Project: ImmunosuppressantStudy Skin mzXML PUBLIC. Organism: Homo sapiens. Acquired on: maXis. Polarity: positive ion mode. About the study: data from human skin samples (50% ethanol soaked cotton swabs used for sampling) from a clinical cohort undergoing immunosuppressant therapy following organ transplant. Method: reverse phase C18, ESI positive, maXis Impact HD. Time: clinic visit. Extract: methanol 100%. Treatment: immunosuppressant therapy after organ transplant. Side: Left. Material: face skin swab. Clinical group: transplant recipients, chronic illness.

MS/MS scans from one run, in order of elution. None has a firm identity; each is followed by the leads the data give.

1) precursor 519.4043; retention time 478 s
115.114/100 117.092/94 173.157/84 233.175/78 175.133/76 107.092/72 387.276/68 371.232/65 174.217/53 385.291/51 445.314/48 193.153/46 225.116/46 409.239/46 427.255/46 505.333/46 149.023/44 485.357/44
Tentative composition C32H55O5+. Some main peaks are unassigned, so the spectrum may be mixed.

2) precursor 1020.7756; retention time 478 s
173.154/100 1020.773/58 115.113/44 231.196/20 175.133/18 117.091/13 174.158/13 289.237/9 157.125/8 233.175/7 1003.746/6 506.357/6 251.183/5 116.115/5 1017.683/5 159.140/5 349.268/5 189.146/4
Tentative composition C52H110NO17+.
Assigned peaks: 117.091 C6H13O2+; 173.154 C10H21O2+; 175.133 C9H19O3+; 231.196 C13H27O3+; 233.175 C12H25O4+; 289.237 C16H33O4+; 1003.746 C52H107O17+ (NH3 lost); 1020.773 C52H110NO17+ precursor
Chance of each structure for C52H106O17 [M+NH4]+: 48% CCCCOCC(C)OCC(C)OCC(C)OCC(C)OCC(C)OCC(C)OCC(C)OCC(C)OCC(C)OCC(C)OCC(C)OCC(C)OCC(C)OCC(C)OCC(C)OCC(C)O; 52% not listed

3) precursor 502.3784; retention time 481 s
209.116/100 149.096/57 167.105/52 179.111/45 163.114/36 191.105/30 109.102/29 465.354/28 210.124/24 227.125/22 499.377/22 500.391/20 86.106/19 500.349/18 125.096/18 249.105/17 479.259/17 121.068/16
By mass alone: 109.102 C8H13+.

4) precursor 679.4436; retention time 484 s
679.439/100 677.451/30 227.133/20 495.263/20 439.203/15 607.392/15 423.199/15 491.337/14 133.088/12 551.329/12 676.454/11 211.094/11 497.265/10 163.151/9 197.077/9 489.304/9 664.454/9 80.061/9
Tentative composition C36H64NaO10+. The call may need more than this one scan.

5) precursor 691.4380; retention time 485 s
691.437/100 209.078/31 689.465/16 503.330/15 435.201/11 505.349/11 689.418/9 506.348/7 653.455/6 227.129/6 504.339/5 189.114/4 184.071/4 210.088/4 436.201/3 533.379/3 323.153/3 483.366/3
Tentative composition C37H64NaO10+.
Assigned peaks: 209.078 C9H14NaO4+; 227.129 C12H19O4+; 435.201 C21H32NaO8+; 505.349 C28H50NaO6+; 533.379 C30H54NaO6+; 691.437 C37H64NaO10+ precursor

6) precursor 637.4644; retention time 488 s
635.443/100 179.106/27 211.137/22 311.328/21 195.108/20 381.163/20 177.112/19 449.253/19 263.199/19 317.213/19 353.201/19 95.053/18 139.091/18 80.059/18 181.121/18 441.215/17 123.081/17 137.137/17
By mass alone: 123.081 C8H11O+.

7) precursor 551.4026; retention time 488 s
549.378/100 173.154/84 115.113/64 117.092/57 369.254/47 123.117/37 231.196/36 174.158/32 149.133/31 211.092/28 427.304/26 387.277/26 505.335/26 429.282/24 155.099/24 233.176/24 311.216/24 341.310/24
By mass alone: 149.133 C11H17+, 123.117 C9H15+, 115.113 C7H15O+.

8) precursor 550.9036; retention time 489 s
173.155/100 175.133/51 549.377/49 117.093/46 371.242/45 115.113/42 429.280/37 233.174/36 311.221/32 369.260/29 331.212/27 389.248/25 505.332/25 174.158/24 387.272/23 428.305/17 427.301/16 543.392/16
By mass alone: 173.155 C10H21O2+, 115.113 C7H15O+.

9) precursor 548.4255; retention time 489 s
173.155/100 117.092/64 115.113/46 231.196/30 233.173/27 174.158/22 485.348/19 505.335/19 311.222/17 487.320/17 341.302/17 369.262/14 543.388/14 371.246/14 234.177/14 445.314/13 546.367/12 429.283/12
By mass alone: 173.155 C10H21O2+, 117.092 C6H13O2+.

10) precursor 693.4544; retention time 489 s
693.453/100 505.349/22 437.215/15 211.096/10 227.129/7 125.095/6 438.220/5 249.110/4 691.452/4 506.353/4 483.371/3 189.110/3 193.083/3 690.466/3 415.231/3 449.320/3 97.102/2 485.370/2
Tentative composition C37H66NaO10+.
Assigned peaks: 97.102 C7H13+; 125.095 C8H13O+; 193.083 C9H14NaO3+; 211.096 C11H15O4+; 227.129 C12H19O4+; 249.110 C12H18NaO4+; 437.215 C21H34NaO8+; 483.371 C28H51O6+; 505.349 C28H50NaO6+; 693.453 C37H66NaO10+ precursor

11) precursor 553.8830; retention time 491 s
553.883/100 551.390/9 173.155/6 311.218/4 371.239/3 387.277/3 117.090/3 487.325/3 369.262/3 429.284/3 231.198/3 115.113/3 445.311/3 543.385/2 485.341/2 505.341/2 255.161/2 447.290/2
By mass alone: 173.155 C10H21O2+, 115.113 C7H15O+.

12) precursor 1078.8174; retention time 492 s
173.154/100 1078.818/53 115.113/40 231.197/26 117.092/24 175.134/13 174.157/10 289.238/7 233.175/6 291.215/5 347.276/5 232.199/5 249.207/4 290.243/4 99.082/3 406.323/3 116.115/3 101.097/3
By mass alone: 173.154 C10H21O2+, 115.113 C7H15O+.

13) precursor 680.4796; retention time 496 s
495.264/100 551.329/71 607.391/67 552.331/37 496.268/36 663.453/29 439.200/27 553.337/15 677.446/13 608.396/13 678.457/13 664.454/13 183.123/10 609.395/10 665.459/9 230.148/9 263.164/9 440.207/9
Likely Tris(2,4-di-tert-butylphenyl)phosphate, CC(C)(C)c1ccc(OP(=O)(Oc2ccc(C(C)(C)C)cc2C(C)(C)C)Oc2ccc(C(C)(C)C)cc2C(C)(C)C)c(C(C)(C)C)c1 (C42H63O4P, [M+NH4]+).
Assigned peaks: 495.264 C30H40O4P+; 551.329 C34H48O4P+; 607.391 C38H56O4P+ (C4H11N lost); 663.453 C42H64O4P+ (NH3 lost)
Chance of each structure for C42H63O4P [M+NH4]+: 77% Tris(2,4-di-tert-butylphenyl)phosphate, CC(C)(C)c1ccc(OP(=O)(Oc2ccc(C(C)(C)C)cc2C(C)(C)C)Oc2ccc(C(C)(C)C)cc2C(C)(C)C)c(C(C)(C)C)c1; 23% not listed

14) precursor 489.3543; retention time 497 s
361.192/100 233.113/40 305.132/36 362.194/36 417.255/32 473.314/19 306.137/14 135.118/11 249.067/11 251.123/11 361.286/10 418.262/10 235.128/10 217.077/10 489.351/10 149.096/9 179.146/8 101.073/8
Tentative composition C28H50NaO5+. Some main peaks are unassigned, so the spectrum may be mixed.

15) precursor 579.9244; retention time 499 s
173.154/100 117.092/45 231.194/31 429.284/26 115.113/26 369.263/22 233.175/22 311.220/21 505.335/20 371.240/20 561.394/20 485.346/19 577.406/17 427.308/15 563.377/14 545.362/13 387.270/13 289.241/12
By mass alone: 173.154 C10H21O2+, 115.113 C7H15O+.
